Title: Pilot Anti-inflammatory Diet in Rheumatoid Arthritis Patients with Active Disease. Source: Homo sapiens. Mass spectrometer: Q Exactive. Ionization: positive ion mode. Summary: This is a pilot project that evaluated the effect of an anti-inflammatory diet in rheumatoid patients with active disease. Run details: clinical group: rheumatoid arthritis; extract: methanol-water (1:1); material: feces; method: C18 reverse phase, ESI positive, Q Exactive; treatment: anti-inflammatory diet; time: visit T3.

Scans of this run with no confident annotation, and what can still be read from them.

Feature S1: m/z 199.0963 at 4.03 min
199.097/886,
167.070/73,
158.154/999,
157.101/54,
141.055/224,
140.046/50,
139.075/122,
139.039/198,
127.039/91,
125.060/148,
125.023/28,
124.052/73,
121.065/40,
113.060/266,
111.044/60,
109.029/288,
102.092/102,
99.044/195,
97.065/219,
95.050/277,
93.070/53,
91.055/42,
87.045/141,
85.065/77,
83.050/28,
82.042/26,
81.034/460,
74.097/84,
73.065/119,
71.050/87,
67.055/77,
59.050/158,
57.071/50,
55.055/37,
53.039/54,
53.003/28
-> Ion C10H15O4+, likely [M+H]+ of C10H14O4; structure open. (p = 0.73).
Ranked candidates for C10H14O4 [M+H]+: 2-[5-(methoxymethyl)furan-2-yl]-1,3-dioxane, COCc1ccc(C2OCCCO2)o1 0.23; none of these 0.77
Annotated peaks: 199.097 precursor; 167.070 C9H11O3+ (loss of CH4O); 141.055 C7H9O3+ (loss of C3H6O); 139.075 C8H11O2+ (loss of C2H4O2); 139.039 C7H7O3+ (loss of C3H8O); 127.039 C6H7O3+ (loss of C4H8O); 125.060 C7H9O2+ (loss of C3H6O2); 121.065 C8H9O+ (loss of C2H6O3); 113.060 C6H9O2+ (loss of C4H6O2); 111.044 C6H7O2+ (loss of C4H8O2); 109.029 C6H5O2+ (loss of C4H10O2); 99.044 C5H7O2+; 97.065 C6H9O+; 95.050 C6H7O+; 93.070 C7H9+; 91.055 C7H7+; 87.045 C4H7O2+; 85.065 C5H9O+; 81.034 C5H5O+; 73.065 C4H9O+; 71.050 C4H7O+; 67.055 C5H7+; 59.050 C3H7O+; 57.071 C4H9+; 53.039 C4H5+

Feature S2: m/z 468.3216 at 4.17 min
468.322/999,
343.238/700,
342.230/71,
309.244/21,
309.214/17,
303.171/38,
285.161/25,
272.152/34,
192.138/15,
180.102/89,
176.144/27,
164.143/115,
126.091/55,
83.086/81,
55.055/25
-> Ion formula probably C28H42N3O3+. (p = 0.60).
Annotated peaks: 468.322 precursor; 343.238 C21H31N2O2+; 342.230 C21H30N2O2+•; 303.171 C17H23N2O3+; 180.102 C10H14NO2+; 164.143 C11H18N+; 126.091 C7H12NO+; 83.086 C6H11+

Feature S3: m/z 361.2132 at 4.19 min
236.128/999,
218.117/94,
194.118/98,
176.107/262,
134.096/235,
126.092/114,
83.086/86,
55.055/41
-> Fragments with one fitting formula: 134.096 C9H12N+, 126.092 C7H12NO+, 83.086 C6H11+. Formula candidates: C20H29N2O4+ (91% of fragment height). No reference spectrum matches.

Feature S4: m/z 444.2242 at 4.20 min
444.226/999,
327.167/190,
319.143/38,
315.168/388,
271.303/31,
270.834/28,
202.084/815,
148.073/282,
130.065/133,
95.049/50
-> Ion formula probably C25H31N3NaO3+. Likely class: Indoles and derivatives. (p = 0.89).
Annotated peaks: 444.226 precursor; 327.167 C17H24N2NaO3+; 319.143 C18H20N2NaO2+; 315.168 C16H24N2NaO3+; 202.084 C10H13NNaO2+; 148.073 C7H11NNaO+; 130.065 C9H8N+; 95.049 C6H7O+

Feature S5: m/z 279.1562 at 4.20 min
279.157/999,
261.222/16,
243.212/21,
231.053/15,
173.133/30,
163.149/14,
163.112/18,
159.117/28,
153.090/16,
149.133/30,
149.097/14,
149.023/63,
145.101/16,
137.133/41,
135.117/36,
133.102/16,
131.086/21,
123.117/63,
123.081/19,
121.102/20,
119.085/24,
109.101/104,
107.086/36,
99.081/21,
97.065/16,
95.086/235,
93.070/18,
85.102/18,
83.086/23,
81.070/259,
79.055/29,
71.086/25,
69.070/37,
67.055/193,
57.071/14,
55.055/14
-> Ion formula probably C14H24NaO4+. (p = 0.59).
Annotated peaks: 279.157 precursor; 173.133 C13H17+; 163.149 C12H19+; 163.112 C11H15O+; 159.117 C12H15+; 153.090 C9H13O2+; 149.133 C11H17+; 149.097 C10H13O+; 145.101 C11H13+; 137.133 C10H17+; 135.117 C10H15+; 133.102 C10H13+; 131.086 C10H11+; 123.117 C9H15+; 123.081 C8H11O+; 121.102 C9H13+; 119.085 C9H11+; 109.101 C8H13+; 107.086 C8H11+; 99.081 C6H11O+; 97.065 C6H9O+; 95.086 C7H11+; 93.070 C7H9+; 85.102 C6H13+; 83.086 C6H11+; 81.070 C6H9+; 79.055 C6H7+; 71.086 C5H11+; 69.070 C5H9+; 67.055 C5H7+; 57.071 C4H9+; 55.055 C4H7+

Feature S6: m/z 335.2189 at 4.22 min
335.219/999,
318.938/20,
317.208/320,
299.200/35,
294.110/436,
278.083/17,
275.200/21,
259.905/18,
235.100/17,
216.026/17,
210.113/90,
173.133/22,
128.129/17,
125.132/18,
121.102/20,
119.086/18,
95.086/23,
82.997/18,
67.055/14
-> Ion C18H32NaO4+, likely [M+Na]+ of C18H32O4; structure open.

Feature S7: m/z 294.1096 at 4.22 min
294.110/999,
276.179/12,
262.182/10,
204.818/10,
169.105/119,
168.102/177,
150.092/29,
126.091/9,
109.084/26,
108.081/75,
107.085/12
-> [M+Na]+ of C16H17NO3, probably Piperyline, O=C(C=CC=Cc1ccc2c(c1)OCO2)N1CCCC1. Likely class: Benzodioxoles. This ion alone may not settle the call. (p = 0.85).
Annotated peaks: 294.110 precursor; 168.102 C9H14NO2+; 150.092 C9H12NO+ (*C=CC=CC(=O)N1CCCC1); 126.091 C7H12NO+ (*C=CC(=O)N1CCCC1); 108.081 C7H10N+; 107.085 C8H11+

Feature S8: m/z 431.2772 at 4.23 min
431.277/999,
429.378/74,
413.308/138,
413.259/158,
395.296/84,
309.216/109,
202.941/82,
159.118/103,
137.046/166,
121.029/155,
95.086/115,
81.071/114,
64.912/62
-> Ion formula probably C26H39O5+. A better scan would help confirm this.
